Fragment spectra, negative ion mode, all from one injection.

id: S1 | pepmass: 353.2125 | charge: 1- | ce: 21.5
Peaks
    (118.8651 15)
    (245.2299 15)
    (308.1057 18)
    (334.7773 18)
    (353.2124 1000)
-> Ion formula C23H29O3-; adduct and structure open. A better scan would help confirm this. Observed at 3.8 min.

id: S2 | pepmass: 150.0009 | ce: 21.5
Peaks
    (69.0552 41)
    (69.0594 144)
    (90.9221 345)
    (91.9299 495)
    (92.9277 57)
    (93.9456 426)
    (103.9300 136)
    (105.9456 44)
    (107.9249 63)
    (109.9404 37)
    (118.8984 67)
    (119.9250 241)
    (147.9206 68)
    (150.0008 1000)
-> Likely inorganic or metal-containing ion. (p = 0.80) The spectrum may be mixed. Observed at 3.8 min.

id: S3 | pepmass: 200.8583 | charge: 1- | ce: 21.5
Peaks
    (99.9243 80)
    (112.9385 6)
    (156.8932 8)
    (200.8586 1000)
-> Likely inorganic or metal-containing ion. A better scan would help confirm this. (p = 0.78). Observed at 3.8 min.

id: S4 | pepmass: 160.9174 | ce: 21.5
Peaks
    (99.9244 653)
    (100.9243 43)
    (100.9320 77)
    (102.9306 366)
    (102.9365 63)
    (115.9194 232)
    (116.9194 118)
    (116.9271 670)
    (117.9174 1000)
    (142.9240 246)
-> Likely inorganic or metal-containing ion. (p = 0.80) The spectrum may be mixed. Observed at 3.8 min.

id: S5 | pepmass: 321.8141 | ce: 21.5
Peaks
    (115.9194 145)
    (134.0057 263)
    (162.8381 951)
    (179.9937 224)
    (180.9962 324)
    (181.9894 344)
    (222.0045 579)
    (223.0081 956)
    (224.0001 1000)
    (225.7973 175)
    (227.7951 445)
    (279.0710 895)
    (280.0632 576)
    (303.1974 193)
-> Likely inorganic or metal-containing ion. A better scan would help confirm this. (p = 0.78) The spectrum may be mixed. Observed at 3.8 min.

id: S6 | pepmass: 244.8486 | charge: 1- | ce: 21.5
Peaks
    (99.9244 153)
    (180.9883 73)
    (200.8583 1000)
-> Likely inorganic or metal-containing ion. A better scan would help confirm this. (p = 0.78). Observed at 3.8 min.

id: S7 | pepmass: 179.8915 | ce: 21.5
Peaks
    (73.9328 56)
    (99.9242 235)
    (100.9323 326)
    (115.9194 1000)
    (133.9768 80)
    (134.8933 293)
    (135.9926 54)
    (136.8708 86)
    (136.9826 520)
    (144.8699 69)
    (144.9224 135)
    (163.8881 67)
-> Likely inorganic or metal-containing ion. (p = 0.80). Observed at 3.8 min.

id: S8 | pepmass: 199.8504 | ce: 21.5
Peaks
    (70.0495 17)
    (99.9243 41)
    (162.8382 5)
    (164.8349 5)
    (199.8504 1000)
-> Likely inorganic or metal-containing ion. (p = 0.65). Observed at 3.8 min.

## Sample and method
Source: Solanum lycopersicum
MS platform: Thermo Q Exactive Plus Orbitrap
Study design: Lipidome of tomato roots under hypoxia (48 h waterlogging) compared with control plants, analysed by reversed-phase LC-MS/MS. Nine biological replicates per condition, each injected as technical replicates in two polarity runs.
Strain: Moneymaker
Extract: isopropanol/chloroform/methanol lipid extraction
Material: roots
Method: C30 reversed phase, negative mode
Treatment: control (no waterlogging)
Dataset: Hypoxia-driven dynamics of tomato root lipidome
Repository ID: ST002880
